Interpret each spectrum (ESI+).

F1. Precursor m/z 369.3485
72.0827 : 19
95.0833 : 7
109.1017 : 9 "C8H13+"
135.1083 : 4
147.1155 : 4
237.1006 : 6
334.3123 : 10 "C22H40NO+"
335.3116 : 4
352.3212 : 100 "C22H42NO2+"
353.3280 : 21
369.3490 : 50 "C22H45N2O2+ (precursor)"
Assignment: Likely formula C22H44N2O2 ([M+H]+, ion C22H45N2O2+). (p = 0.86). RT 5.7 min.
Ranked candidates for C22H44N2O2 [M+H]+: CCCCCCCCC(=O)CCCCCCCCC(=O)NCCCCN (in silico): 0.08; N-(2-aminoethyl)-N-(2-hydroxyethyl)octadec-9-enamide, CCCCCCCCC=CCCCCCCCC(=O)N(CCN)CCO: 0.04; something else: 0.88

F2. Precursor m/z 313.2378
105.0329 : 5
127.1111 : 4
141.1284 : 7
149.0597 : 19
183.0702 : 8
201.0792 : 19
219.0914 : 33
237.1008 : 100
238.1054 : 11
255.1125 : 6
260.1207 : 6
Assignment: Best ion formula, uncertain: C18H33O4+. This spectrum alone may not be enough to confirm it. Some main peaks are unassigned, so the spectrum may be mixed. RT 5.6 min.

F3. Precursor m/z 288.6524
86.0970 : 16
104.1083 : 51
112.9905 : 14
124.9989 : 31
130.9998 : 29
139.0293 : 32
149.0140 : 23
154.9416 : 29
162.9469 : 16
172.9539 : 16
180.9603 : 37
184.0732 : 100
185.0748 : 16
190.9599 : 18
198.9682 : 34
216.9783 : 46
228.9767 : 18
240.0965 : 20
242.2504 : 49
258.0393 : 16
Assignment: Small ions: 86.0970 C5H12N+. No confident formula. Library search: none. RT 5.8 min.

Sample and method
Source given for the study: food metagenome
Mass spectrometer: maXis
Preparation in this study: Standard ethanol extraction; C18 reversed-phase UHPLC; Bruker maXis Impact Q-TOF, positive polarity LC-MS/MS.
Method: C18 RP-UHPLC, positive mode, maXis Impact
Treatment: raw
Extract: ethanol
Material: corn
Project: GFOP - Food - Plate12 fruit vegetable
